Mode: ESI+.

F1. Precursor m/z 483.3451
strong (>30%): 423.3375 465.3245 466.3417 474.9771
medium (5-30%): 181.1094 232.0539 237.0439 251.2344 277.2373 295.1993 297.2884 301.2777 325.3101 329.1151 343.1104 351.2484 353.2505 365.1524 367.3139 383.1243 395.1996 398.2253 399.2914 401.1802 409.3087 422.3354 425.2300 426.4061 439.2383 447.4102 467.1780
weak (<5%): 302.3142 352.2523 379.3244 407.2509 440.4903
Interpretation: The ion is C29H48NaO4+. This ion alone may not settle the call. Retention 86.9 min.

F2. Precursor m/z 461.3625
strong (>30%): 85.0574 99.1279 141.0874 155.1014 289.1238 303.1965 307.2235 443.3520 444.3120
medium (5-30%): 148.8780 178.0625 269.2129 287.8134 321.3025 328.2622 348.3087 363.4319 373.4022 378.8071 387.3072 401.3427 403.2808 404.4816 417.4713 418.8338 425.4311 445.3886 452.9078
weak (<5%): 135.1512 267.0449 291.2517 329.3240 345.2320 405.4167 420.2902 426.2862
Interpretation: The ion is C29H49O4+. Some main peaks are unassigned, so the spectrum may be mixed. Retention 86.9 min.

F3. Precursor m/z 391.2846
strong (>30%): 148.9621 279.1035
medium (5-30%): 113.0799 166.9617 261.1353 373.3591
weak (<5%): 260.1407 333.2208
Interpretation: The ion is C24H39O4+. A better scan would help confirm this. Some main peaks are unassigned, so the spectrum may be mixed. Retention 87.0 min.

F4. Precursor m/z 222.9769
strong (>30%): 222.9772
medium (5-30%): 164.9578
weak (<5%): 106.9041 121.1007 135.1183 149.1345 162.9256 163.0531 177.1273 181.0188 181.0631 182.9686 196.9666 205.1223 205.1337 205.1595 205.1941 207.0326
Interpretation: Likely inorganic or metal-containing ion. Retention 87.1 min.

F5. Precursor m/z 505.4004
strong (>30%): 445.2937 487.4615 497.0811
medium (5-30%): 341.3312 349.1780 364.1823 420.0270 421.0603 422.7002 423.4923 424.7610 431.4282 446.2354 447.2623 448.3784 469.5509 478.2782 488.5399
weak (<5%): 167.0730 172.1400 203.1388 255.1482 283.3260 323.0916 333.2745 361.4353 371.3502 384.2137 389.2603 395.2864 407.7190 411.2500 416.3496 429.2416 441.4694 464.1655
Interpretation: Best ion formula, uncertain: C30H53N2O4+. A better scan would help confirm this. Some main peaks are unassigned, so the spectrum may be mixed. Retention 87.3 min.

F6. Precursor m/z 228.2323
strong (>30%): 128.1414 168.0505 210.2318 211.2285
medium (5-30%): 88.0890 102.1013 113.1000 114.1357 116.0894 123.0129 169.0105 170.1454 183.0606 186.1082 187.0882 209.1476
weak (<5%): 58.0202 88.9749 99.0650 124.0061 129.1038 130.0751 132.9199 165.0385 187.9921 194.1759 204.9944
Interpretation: Best ion formula, uncertain: C14H30NO+. Some main peaks are unassigned, so the spectrum may be mixed. Retention 87.3 min.

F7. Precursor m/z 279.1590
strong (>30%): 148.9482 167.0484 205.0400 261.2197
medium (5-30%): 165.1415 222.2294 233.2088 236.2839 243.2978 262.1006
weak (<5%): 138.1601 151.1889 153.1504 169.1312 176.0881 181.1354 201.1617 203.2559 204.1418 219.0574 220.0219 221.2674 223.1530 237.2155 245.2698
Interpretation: The ion is C16H23O4+. A better scan would help confirm this. Some main peaks are unassigned, so the spectrum may be mixed. Retention 87.4 min.

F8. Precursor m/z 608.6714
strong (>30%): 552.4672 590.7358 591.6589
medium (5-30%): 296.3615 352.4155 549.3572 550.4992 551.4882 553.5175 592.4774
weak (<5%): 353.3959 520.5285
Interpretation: Likely inorganic or metal-containing ion. A better scan would help confirm this. Retention 87.5 min.

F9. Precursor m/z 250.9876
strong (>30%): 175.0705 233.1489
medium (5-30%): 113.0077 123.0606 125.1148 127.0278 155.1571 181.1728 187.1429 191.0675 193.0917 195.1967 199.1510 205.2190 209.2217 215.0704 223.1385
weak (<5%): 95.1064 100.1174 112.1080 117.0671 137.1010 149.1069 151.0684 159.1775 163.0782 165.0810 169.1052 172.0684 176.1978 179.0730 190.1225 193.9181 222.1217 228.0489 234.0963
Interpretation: Likely inorganic or metal-containing ion. A better scan would help confirm this. Retention 87.5 min.

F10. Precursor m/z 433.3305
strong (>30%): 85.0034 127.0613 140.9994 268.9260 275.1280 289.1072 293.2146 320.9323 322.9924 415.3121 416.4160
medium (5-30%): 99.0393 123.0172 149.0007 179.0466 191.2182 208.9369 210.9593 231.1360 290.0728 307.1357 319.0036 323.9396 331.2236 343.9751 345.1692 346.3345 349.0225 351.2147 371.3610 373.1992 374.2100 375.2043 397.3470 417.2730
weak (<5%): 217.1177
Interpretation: Best ion formula, uncertain: C27H45O4+. A better scan would help confirm this. Some main peaks are unassigned, so the spectrum may be mixed. Retention 87.5 min.

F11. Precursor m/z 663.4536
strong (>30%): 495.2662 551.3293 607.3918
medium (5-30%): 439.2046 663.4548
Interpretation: Tentatively Tris(2,4-di-tert-butylphenyl)phosphate, CC(C)(C)c1ccc(OP(=O)(Oc2ccc(C(C)(C)C)cc2C(C)(C)C)Oc2ccc(C(C)(C)C)cc2C(C)(C)C)c(C(C)(C)C)c1 (C42H63O4P, [M+H]+). Likely class: Organic phosphoric acids and derivatives. Retention 87.6 min.
Peak formulas, by exact mass: 439.2046 = C26H32O4P+ | 495.2662 = C30H40O4P+ (loss of C12H24) | 551.3293 = C34H48O4P+ (loss of C8H16) | 607.3918 = C38H56O4P+ (loss of C4H8) | 663.4548 = C42H64O4P+ (precursor)
Structure candidates for C42H63O4P [M+H]+, most likely first: Tris(2,4-di-tert-butylphenyl)phosphate, CC(C)(C)c1ccc(OP(=O)(Oc2ccc(C(C)(C)C)cc2C(C)(C)C)Oc2ccc(C(C)(C)C)cc2C(C)(C)C)c(C(C)(C)C)c1, p=54% | tris(3,5-ditert-butylphenyl) phosphate, CC(C)(C)c1cc(OP(=O)(Oc2cc(C(C)(C)C)cc(C(C)(C)C)c2)Oc2cc(C(C)(C)C)cc(C(C)(C)C)c2)cc(C(C)(C)C)c1, p=4% | none of these, p=42%

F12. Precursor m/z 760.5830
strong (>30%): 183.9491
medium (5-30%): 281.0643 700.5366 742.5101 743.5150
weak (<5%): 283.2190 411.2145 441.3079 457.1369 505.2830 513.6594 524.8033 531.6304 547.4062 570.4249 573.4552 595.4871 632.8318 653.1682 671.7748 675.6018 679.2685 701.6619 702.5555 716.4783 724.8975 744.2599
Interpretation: Best ion formula, uncertain: C42H83NO8P+. A better scan would help confirm this. Some main peaks are unassigned, so the spectrum may be mixed. Retention 87.6 min.

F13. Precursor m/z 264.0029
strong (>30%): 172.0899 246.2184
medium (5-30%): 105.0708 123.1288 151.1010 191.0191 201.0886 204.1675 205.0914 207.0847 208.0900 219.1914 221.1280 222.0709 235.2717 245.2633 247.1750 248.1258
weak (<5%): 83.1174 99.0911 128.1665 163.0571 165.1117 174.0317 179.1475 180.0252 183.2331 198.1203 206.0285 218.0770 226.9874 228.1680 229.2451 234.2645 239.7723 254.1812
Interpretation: Likely inorganic or metal-containing ion. A better scan would help confirm this. Retention 87.7 min.

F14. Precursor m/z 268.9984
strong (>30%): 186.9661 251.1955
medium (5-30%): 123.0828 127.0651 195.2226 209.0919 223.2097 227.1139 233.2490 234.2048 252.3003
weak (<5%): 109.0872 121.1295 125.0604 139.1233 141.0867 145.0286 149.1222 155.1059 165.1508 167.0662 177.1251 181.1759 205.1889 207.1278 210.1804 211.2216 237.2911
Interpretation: Likely salt cluster ion: C6H9O6Na4+. A better scan would help confirm this. Retention 87.7 min.

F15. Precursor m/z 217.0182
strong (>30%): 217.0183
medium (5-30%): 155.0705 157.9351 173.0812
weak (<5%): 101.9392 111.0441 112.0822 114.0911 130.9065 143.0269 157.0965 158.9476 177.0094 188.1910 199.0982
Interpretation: Low-mass fragments fit 111.0441 C6H7O2+. Retention 87.7 min.

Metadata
Sample origin: Homo sapiens
Instrument: LTQ Orbitrap Velos
Material: Calu-3 2B4 cells
Time: 18 hours
Treatment: icMERS-CoV infection
Method: lipidomics, positive mode
Project: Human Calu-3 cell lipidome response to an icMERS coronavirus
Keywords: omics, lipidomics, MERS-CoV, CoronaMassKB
